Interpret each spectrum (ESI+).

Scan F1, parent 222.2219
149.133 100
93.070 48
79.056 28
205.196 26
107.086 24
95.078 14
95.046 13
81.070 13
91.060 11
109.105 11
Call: Ion formula C15H28N+; adduct and structure open. This scan alone may not settle the call. Retention 3.0 min.
Annotated peaks: 81.070 C6H9+; 93.070 C7H9+; 107.086 C8H11+; 149.133 C11H17+ loss of C4H11N; 205.196 C15H25+ loss of NH3

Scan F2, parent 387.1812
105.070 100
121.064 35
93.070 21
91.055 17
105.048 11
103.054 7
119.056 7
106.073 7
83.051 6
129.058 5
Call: C22H27O6+; most likely C22H26O6 as [M+H]+. No structure assigned. Retention 3.9 min.
Structure candidates for C22H26O6 [M+H]+, most likely first: Cc1ccc(C2OC3COC(c4ccc(C)cc4)OC3C(C(O)CO)O2)cc1, p=0.51; Cc1ccc(C2OCC(C3OC(c4ccc(C)cc4)OC3C(O)CO)O2)cc1, p=0.05; Cc1ccc(C2OCC(C(O)C(O)C3COC(c4ccc(C)cc4)O3)O2)cc1, p=0.04; not listed, p=0.40
Annotated peaks: 83.051 C5H7O+; 91.055 C7H7+; 93.070 C7H9+; 103.054 C8H7+; 105.070 C8H9+; 121.064 C8H9O+

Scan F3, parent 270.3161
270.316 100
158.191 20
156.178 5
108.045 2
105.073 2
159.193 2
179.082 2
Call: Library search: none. Tentative formulas, best first: C18H40N+ 0.43. Fragments with one fitting formula: 158.191 C10H24N+. Retention 4.7 min.

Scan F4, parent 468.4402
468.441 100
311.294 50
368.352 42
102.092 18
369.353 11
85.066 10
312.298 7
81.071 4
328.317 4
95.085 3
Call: [M+H]+ of C29H57NO3; a weak lead is CCCCCCCCCCCCCCCCCC(=O)OCCN1C(C)(C)CC(O)CC1(C)C or something close to it. Likely class: Fatty Acyls. Retention 6.2 min.
Structure candidates for C29H57NO3 [M+H]+, most likely first: CCCCCCCCCCCCCCCCCC(=O)OCCN1C(C)(C)CC(O)CC1(C)C, p=0.59; not listed, p=0.41
Annotated peaks: 81.071 C6H9+; 85.066 C5H9O+; 95.085 C7H11+; 102.092 C5H12NO+; 311.294 C20H39O2+; 368.352 C23H46NO2+; 468.441 C29H58NO3+ (precursor)

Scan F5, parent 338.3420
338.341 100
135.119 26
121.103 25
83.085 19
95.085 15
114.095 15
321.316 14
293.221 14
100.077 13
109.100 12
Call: C22H44NO+; most likely C22H43NO as [M+H]+. No structure assigned. Likely class: Fatty Acyls. Retention 7.5 min.
Annotated peaks: 83.085 C6H11+; 95.085 C7H11+; 100.077 C5H10NO+; 121.103 C9H13+; 135.119 C10H15+; 321.316 C22H41O+ loss of NH3; 338.341 C22H44NO+ (precursor)

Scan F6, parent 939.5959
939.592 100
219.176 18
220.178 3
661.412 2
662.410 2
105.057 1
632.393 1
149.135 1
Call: [M+Na]+ of C56H84O10; best candidate, uncertain: CC(C)(C)c1cc(CCC(=O)OCC(CO)(COC(=O)CCc2cc(C(C)(C)C)c(O)c(C(C)(C)C)c2)COC(=O)CCc2cc(C(C)(C)C)c(O)c(C(C)(C)C)c2)cc(C(C)(C)C)c1O. Retention 7.9 min.
Structure candidates for C56H84O10 [M+Na]+, most likely first: CC(C)(C)c1cc(CCC(=O)OCC(CO)(COC(=O)CCc2cc(C(C)(C)C)c(O)c(C(C)(C)C)c2)COC(=O)CCc2cc(C(C)(C)C)c(O)c(C(C)(C)C)c2)cc(C(C)(C)C)c1O, p=0.68; not listed, p=0.32
Annotated peaks: 219.176 C15H23O+; 939.592 C56H84NaO10+ (precursor)

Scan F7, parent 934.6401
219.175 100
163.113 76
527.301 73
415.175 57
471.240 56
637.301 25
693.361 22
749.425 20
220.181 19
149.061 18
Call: Likely CC(C)(C)c1cc(CCC(=O)OCC(CO)(COC(=O)CCc2cc(C(C)(C)C)c(O)c(C(C)(C)C)c2)COC(=O)CCc2cc(C(C)(C)C)c(O)c(C(C)(C)C)c2)cc(C(C)(C)C)c1O (C56H84O10, [M+NH4]+). Retention 7.9 min.
Structure candidates for C56H84O10 [M+NH4]+, most likely first: CC(C)(C)c1cc(CCC(=O)OCC(CO)(COC(=O)CCc2cc(C(C)(C)C)c(O)c(C(C)(C)C)c2)COC(=O)CCc2cc(C(C)(C)C)c(O)c(C(C)(C)C)c2)cc(C(C)(C)C)c1O, p=0.75; not listed, p=0.25
Annotated peaks: 149.061 C9H9O2+; 163.113 C11H15O+; 219.175 C15H23O+ from *Cc1cc(C(C)(C)C)c(O)c(C(C)(C)C)c1; 527.301 C31H43O7+; 637.301 C36H45O10+; 693.361 C40H53O10+; 749.425 C44H61O10+

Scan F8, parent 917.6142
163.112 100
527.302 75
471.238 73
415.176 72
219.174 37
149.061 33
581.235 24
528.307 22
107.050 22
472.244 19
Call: Likely CC(C)(C)c1cc(CCC(=O)OCC(CO)(COC(=O)CCc2cc(C(C)(C)C)c(O)c(C(C)(C)C)c2)COC(=O)CCc2cc(C(C)(C)C)c(O)c(C(C)(C)C)c2)cc(C(C)(C)C)c1O (C56H84O10, [M+H]+). Retention 7.9 min.
Structure candidates for C56H84O10 [M+H]+, most likely first: CC(C)(C)c1cc(CCC(=O)OCC(CO)(COC(=O)CCc2cc(C(C)(C)C)c(O)c(C(C)(C)C)c2)COC(=O)CCc2cc(C(C)(C)C)c(O)c(C(C)(C)C)c2)cc(C(C)(C)C)c1O, p=0.73; not listed, p=0.27
Annotated peaks: 107.050 C7H7O+ hydroxybenzyl; 149.061 C9H9O2+; 163.112 C11H15O+; 219.174 C15H23O+ from *Cc1cc(C(C)(C)C)c(O)c(C(C)(C)C)c1; 527.302 C31H43O7+

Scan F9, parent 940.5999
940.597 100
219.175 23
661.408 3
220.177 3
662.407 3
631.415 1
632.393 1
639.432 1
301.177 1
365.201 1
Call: [M+Na]+ of C56H84O10; best candidate, uncertain: CC(C)(C)c1cc(CCC(=O)OCC(CO)(COC(=O)CCc2cc(C(C)(C)C)c(O)c(C(C)(C)C)c2)COC(=O)CCc2cc(C(C)(C)C)c(O)c(C(C)(C)C)c2)cc(C(C)(C)C)c1O. What was isolated is the M+1 isotope of that ion. Retention 7.9 min.

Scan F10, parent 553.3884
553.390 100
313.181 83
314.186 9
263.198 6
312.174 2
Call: C30H58NaO5S+; most likely C30H58O5S as [M+Na]+. No structure assigned. Retention 8.4 min.
Structure candidates for C30H58O5S [M+Na]+, most likely first: Didodecyl 3,3'-sulphinylbispropionate, CCCCCCCCCCCCOC(=O)CC[S+]([O-])CCC(=O)OCCCCCCCCCCCC, p=0.37; not listed, p=0.63
Annotated peaks: 263.198 C15H28NaO2+; 313.181 C15H30NaO3S+; 553.390 C30H58NaO5S+ (precursor)

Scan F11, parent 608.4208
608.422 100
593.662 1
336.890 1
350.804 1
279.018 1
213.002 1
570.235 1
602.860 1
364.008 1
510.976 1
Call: Tentative composition C36H60NNaO3P+. This ion alone may not settle the call. Retention 9.0 min.

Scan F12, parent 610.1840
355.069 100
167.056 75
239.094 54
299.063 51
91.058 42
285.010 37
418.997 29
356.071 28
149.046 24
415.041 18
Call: Reads as siloxane background ion. Retention 9.5 min.

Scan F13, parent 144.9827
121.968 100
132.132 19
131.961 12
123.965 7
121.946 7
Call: Likely chromium adduct ion: CrC2H7NO3+. This scan alone may not settle the call. Retention 9.6 min.

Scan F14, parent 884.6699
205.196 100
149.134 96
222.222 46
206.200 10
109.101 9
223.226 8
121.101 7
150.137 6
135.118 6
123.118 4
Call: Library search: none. No formula scored well. Fragments with one fitting formula: 149.134 C11H17+, 135.118 C10H15+. Retention 9.8 min.

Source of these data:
MS platform: Maxis II HD
This injection: run type: standard; material: eicosanoid lipid standards
Title: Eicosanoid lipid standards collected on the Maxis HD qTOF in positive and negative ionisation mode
Keywords: Eicosanoids, Lipids
MassIVE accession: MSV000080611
